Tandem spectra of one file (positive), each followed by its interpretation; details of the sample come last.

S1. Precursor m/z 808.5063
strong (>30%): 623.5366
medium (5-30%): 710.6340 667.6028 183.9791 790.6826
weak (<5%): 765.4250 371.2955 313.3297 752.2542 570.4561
A weak lead: PS 38:6, C44H74NO10P, [M+H]+. This scan alone may not settle the call. Eluted at 44.8 min.
Assigned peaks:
- 623.5366 C42H71O3+

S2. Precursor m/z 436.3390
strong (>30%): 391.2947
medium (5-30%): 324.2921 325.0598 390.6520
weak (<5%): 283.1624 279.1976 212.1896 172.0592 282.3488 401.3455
Ion formula probably C26H46NO4+. This scan alone may not settle the call. Much of the strong signal is not assigned to this ion. Eluted at 46.8 min.

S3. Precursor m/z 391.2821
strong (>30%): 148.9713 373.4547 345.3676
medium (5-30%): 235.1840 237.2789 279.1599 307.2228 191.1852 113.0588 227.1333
Ion formula probably C24H39O4+. Much of the strong signal is not assigned to this ion. Eluted at 43.9 min.

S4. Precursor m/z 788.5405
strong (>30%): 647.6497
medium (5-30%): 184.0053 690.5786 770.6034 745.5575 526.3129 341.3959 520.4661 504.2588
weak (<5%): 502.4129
Ion formula probably C42H79NO10P+. This scan alone may not settle the call. Much of the strong signal is not assigned to this ion. Eluted at 45.5 min.

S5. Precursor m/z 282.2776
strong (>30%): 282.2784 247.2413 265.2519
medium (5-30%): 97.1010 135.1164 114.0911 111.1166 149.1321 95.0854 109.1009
A weak lead: FA 18:1 amide, C18H35NO, [M+H]+. Eluted at 44.8 min.
Assigned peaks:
- 282.2784 C18H36NO+ precursor
- 265.2519 C18H33O+ loss of NH3
- 247.2413 C18H31+ loss of H2O + NH3
- 149.1321 C11H17+
- 135.1164 C10H15+
- 114.0911 C6H12NO+
- 111.1166 C8H15+
- 109.1009 C8H13+
- 97.1010 C7H13+
- 95.0854 C7H11+

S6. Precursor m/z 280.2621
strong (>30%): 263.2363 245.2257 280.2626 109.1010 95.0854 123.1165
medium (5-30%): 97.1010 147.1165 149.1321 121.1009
Ion C18H34NO+, likely [M+H]+ of C18H33NO; structure open. Eluted at 45.0 min.
Assigned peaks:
- 280.2626 C18H34NO+ precursor
- 263.2363 C18H31O+ loss of NH3
- 245.2257 C18H29+ loss of H2O + NH3
- 149.1321 C11H17+
- 147.1165 C11H15+
- 123.1165 C9H15+
- 121.1009 C9H13+
- 109.1010 C8H13+
- 97.1010 C7H13+
- 95.0854 C7H11+

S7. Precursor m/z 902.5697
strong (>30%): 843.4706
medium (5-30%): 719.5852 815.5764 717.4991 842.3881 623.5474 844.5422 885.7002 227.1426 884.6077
Ion formula probably C47H85NO13P+. This scan alone may not settle the call. Much of the strong signal is not assigned to this ion. Eluted at 45.6 min.

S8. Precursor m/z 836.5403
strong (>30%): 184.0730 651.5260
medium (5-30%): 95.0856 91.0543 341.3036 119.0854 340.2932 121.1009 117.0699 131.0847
Likely the lipid PS 40:6 (C46H78NO10P, [M+H]+). This scan alone may not settle the call. Eluted at 45.2 min.
Assigned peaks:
- 341.3036 C21H41O3+
- 184.0730 C5H15NO4P+
- 131.0847 C10H11+
- 121.1009 C9H13+
- 119.0854 C9H11+
- 117.0699 C9H9+
- 95.0856 C7H11+
- 91.0543 C7H7+

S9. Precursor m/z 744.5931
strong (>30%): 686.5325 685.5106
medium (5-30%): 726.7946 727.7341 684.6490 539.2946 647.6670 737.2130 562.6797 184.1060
Ion formula probably C42H82NO9+. This scan alone may not settle the call. Eluted at 46.7 min.

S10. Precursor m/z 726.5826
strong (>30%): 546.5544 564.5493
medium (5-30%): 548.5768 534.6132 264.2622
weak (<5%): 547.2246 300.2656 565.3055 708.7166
Ion formula C42H80NO8+; adduct and structure open. This scan alone may not settle the call. Eluted at 46.7 min.

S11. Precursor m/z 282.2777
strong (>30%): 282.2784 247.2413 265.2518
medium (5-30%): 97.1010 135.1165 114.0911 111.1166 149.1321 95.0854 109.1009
A weak lead: FA 18:1 amide, C18H35NO, [M+H]+. Eluted at 45.8 min.
Assigned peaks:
- 282.2784 C18H36NO+ precursor
- 265.2518 C18H33O+ loss of NH3
- 247.2413 C18H31+ loss of H2O + NH3
- 149.1321 C11H17+
- 135.1165 C10H15+
- 114.0911 C6H12NO+
- 111.1166 C8H15+
- 109.1009 C8H13+
- 97.1010 C7H13+
- 95.0854 C7H11+

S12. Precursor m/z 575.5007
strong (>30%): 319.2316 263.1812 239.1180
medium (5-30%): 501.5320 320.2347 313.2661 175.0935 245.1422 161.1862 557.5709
Ion formula probably C37H67O4+. Eluted at 44.0 min.

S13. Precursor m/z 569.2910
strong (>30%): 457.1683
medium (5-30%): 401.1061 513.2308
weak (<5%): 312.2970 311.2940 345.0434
Precursor loses C4H8 to 513.2308. Tentative formulas, best first: C29H45O11+ (score 0.24, explains 93%). Eluted at 46.6 min.

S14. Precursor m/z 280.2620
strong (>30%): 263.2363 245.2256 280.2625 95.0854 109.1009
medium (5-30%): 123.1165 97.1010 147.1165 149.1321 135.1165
Ion C18H34NO+, likely [M+H]+ of C18H33NO; structure open. Eluted at 43.8 min.
Assigned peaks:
- 280.2625 C18H34NO+ precursor
- 263.2363 C18H31O+ loss of NH3
- 245.2256 C18H29+ loss of H2O + NH3
- 149.1321 C11H17+
- 147.1165 C11H15+
- 135.1165 C10H15+
- 123.1165 C9H15+
- 109.1009 C8H13+
- 97.1010 C7H13+
- 95.0854 C7H11+

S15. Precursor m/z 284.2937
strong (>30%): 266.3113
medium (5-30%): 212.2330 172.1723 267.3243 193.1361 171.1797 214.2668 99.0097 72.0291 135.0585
Ion formula probably C18H38NO+. Eluted at 46.4 min.

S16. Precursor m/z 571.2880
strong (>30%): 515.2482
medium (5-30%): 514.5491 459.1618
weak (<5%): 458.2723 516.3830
Ion formula probably C27H50NaO7P2+. This scan alone may not settle the call. Eluted at 46.8 min.

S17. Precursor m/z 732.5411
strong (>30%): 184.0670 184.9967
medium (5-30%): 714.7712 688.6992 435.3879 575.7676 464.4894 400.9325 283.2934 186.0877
Ion formula probably C40H77NO8P+. What was isolated is the M+2 isotope of that ion. Eluted at 46.3 min.

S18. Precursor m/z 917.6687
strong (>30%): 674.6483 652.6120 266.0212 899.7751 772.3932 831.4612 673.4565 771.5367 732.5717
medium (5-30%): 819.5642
Ion formula probably C53H94N2O8P+. Eluted at 44.7 min.
Assigned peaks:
- 819.5642 C46H80N2O8P+ loss of C7H14
- 266.0212 C11H9NO5P+

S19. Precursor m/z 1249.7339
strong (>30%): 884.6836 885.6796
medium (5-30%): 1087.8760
[M+Na]+ of C60H110N2O23; a weak lead is CCCCCCCCCCCCCC=CC(O)C(COC1OC(CO)C(OC2OC(CO)C(OC3OC(CO)C(O)C(O)C3NC(C)=O)C(OC3OC(CO)C(O)C(O)C3O)C2O)C(O)C1O)NC(=O)CCCCCCCCCCCCCCC or something close to it. Likely class: Sphingolipids. This scan alone may not settle the call. Eluted at 46.1 min.
Assigned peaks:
- 884.6836 C50H94NO11+

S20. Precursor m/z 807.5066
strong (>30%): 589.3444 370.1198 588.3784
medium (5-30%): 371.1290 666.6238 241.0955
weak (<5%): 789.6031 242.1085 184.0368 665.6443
Ion formula probably C48H69N3NaO6+. What was isolated is the M+1 isotope of that ion. Eluted at 43.7 min.

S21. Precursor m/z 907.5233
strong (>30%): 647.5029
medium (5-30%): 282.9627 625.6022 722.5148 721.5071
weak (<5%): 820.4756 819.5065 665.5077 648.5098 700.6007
Ion C47H81NaO13P+, likely [M+Na]+ of C47H81O13P; structure open. Likely class: Glycerophospholipids. This scan alone may not settle the call. Eluted at 44.6 min.
Assigned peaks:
- 647.5029 C43H67O4+

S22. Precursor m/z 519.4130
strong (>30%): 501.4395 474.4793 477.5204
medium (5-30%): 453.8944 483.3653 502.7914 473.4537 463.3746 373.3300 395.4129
Ion formula probably C31H55N2O4+. This scan alone may not settle the call. Eluted at 46.3 min.

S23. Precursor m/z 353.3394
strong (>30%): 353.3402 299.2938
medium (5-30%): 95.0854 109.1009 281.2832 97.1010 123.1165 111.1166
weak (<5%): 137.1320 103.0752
Ion formula probably C23H45O2+. Eluted at 44.0 min.
Assigned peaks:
- 353.3402 C23H45O2+ precursor
- 299.2938 C19H39O2+ loss of C4H6
- 281.2832 C19H37O+ loss of C4H8O
- 137.1320 C10H17+
- 123.1165 C9H15+
- 111.1166 C8H15+
- 109.1009 C8H13+
- 97.1010 C7H13+
- 95.0854 C7H11+

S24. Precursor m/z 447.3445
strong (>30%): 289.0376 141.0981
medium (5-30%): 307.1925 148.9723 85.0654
Ion formula probably C28H47O4+. Much of the strong signal is not assigned to this ion. Eluted at 46.9 min.

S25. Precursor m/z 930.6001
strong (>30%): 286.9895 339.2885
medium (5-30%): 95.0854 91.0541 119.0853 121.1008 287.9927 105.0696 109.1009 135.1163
A weak lead: PI 40:5, C49H85O13P, [M+NH4]+. Eluted at 44.9 min.
Assigned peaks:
- 339.2885 C21H39O3+
- 135.1163 C10H15+
- 121.1008 C9H13+
- 119.0853 C9H11+
- 109.1009 C8H13+
- 105.0696 C8H9+
- 95.0854 C7H11+
- 91.0541 C7H7+

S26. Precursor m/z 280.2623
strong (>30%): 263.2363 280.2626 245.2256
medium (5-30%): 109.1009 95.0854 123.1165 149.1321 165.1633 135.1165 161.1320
Ion C18H34NO+, likely [M+H]+ of C18H33NO; structure open. Likely class: Fatty Acyls. Eluted at 46.1 min.
Assigned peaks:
- 280.2626 C18H34NO+ precursor
- 263.2363 C18H31O+ loss of NH3
- 245.2256 C18H29+ loss of H2O + NH3
- 165.1633 C12H21+
- 149.1321 C11H17+
- 135.1165 C10H15+
- 123.1165 C9H15+
- 109.1009 C8H13+
- 95.0854 C7H11+

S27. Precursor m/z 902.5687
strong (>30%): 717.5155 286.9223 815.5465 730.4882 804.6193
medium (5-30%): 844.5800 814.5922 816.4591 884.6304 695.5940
Ion formula probably C47H85NO13P+. This ion alone may not settle the call. Eluted at 44.5 min.

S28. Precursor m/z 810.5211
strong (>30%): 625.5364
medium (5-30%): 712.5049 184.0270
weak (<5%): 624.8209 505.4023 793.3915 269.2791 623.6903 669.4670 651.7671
Ion C44H77NO10P+, likely [M+H]+ of C44H76NO10P; structure open. This scan alone may not settle the call. Eluted at 45.7 min.
Assigned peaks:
- 712.5049 C43H71NO5P+ loss of CH6O5
- 625.5364 C38H73O6+
- 184.0270 C8H9O3P+•

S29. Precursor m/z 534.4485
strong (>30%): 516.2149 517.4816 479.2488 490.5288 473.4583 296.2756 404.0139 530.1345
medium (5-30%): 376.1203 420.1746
Ion formula probably C33H60NO4+. This scan alone may not settle the call. Eluted at 44.5 min.

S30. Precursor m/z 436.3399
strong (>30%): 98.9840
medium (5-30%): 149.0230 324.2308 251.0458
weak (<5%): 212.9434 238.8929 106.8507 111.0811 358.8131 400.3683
Ion formula probably C26H46NO4+. This scan alone may not settle the call. Much of the strong signal is not assigned to this ion. Eluted at 45.7 min.

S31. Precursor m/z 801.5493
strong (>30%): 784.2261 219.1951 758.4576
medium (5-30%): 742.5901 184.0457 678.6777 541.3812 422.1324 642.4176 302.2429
Ion formula probably C48H73N4O6+. This ion alone may not settle the call. Much of the strong signal is not assigned to this ion. Eluted at 44.2 min.

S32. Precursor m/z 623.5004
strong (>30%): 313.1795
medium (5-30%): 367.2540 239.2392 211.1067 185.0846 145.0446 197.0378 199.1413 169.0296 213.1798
Ion C41H67O4+, likely [M+H-H2O]+ of C41H68O5; structure open. Likely class: Glycerolipids. This scan alone may not settle the call. Eluted at 45.6 min.
Assigned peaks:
- 313.1795 C20H25O3+

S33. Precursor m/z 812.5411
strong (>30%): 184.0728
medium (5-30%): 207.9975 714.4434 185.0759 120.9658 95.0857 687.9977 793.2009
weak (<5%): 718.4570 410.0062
Ion formula probably C44H79NO10P+. This scan alone may not settle the call. Eluted at 44.3 min.
Assigned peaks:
- 714.4434 C38H67O10P+•
- 184.0728 C5H15NO4P+
- 95.0857 C7H11+

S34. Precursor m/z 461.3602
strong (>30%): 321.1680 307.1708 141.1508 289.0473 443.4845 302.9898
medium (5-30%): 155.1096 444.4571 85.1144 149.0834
Ion formula probably C29H49O4+. This scan alone may not settle the call. Much of the strong signal is not assigned to this ion. Eluted at 45.9 min.

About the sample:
Organism: Mus musculus
Mass spectrometer: LTQ Orbitrap Velos
This injection: treatment: wild-type West Nile virus; time: 6 days; material: brain cortex; method: LC-MS/MS lipidomics, positive mode, C18 150 mm; extract: MPLEx chloroform/methanol, lipid phase; strain: C57BL/6J
Study: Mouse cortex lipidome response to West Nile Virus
